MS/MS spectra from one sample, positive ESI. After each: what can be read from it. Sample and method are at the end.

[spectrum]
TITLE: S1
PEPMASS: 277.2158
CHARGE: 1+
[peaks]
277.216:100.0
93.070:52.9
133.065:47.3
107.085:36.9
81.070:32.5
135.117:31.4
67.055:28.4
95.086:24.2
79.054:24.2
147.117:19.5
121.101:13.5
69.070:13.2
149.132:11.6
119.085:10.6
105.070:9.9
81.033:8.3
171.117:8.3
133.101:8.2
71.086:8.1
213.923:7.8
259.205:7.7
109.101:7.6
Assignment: Tentatively the lipid FA 18:3;O (C18H30O3, [M+H-H2O]+). RT 5.5 min.
Annotated peaks: m/z 67.055 C5H7+; m/z 69.070 C5H9+; m/z 71.086 C5H11+; m/z 79.054 C6H7+ loss of C12H22O2; m/z 81.033 C5H5O+ loss of C13H24O; m/z 81.070 C6H9+ loss of C12H20O2; m/z 93.070 C7H9+ loss of C11H20O2; m/z 95.086 C7H11+ loss of C11H18O2; m/z 105.070 C8H9+ loss of C10H20O2; m/z 107.085 C8H11+ loss of C10H18O2; m/z 109.101 C8H13+ loss of C10H16O2; m/z 119.085 C9H11+ loss of C9H18O2; m/z 121.101 C9H13+ loss of C9H16O2; m/z 133.065 C9H9O+ loss of C9H20O; m/z 133.101 C10H13+ loss of C8H16O2; m/z 135.117 C10H15+ loss of C8H14O2; m/z 147.117 C11H15+ loss of C7H14O2; m/z 149.132 C11H17+ loss of C7H12O2; m/z 259.205 C18H27O+ loss of H2O; m/z 277.216 precursor

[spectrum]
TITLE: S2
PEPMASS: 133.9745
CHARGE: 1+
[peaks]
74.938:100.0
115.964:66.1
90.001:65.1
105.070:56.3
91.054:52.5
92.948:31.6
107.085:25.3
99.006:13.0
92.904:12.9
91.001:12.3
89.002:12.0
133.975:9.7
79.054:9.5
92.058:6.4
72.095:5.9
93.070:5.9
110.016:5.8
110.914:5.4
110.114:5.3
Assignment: Likely nickel adduct ion: NiC2H6NO2+. RT 5.7 min.

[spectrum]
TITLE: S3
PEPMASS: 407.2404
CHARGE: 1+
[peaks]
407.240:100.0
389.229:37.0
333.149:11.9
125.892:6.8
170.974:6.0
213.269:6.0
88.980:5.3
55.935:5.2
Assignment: Tentative composition C21H36NaO6+. RT 5.9 min.

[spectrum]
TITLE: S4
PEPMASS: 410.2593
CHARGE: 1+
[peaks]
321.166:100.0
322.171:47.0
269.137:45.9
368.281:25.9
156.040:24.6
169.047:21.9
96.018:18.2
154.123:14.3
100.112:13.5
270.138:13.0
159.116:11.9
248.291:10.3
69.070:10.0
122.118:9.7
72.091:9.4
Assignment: Tentative composition C21H38NaO6+. What was isolated is the M+1 isotope of that ion. RT 6.1 min.

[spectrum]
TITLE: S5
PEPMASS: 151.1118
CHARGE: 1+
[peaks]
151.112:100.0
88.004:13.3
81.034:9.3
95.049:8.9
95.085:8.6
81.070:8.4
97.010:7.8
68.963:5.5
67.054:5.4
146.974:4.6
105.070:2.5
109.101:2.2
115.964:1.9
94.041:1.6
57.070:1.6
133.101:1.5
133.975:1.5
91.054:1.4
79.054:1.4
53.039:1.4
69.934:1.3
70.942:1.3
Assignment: Composition C10H15O+; not identified further. RT 6.5 min.
Annotated peaks: m/z 53.039 C4H5+ loss of C6H10O; m/z 57.070 C4H9+ loss of C6H6O; m/z 67.054 C5H7+ loss of C5H8O; m/z 79.054 C6H7+ loss of C4H8O; m/z 81.034 C5H5O+ loss of C5H10; m/z 81.070 C6H9+ loss of C4H6O; m/z 91.054 C7H7+ loss of C3H8O; m/z 94.041 C6H6O+•; m/z 95.049 C6H7O+ loss of C4H8; m/z 95.085 C7H11+ loss of C3H4O; m/z 105.070 C8H9+ loss of C2H6O; m/z 109.101 C8H13+ loss of C2H2O; m/z 133.101 C10H13+ loss of H2O; m/z 151.112 precursor

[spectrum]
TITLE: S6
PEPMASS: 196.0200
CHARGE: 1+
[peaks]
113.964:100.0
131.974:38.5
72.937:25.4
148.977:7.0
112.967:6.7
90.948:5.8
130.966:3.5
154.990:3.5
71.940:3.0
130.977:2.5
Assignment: Likely inorganic or metal-containing ion. RT 9.1 min.

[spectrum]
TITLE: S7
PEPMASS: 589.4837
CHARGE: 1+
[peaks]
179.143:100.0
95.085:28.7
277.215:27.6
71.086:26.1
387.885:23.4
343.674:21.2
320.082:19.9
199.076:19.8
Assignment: Candidate ion formulas, none certain: C37H65O5+ (79% of fragment height). RT 9.8 min.

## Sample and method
Organism or sample type: Mus musculus
Mass spectrometer: Q Exactive
Method: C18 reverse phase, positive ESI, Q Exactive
Extract: methanol-water (1:1)
Sex: female
Title: ABX 3D Mouse Plates 17-21
MassIVE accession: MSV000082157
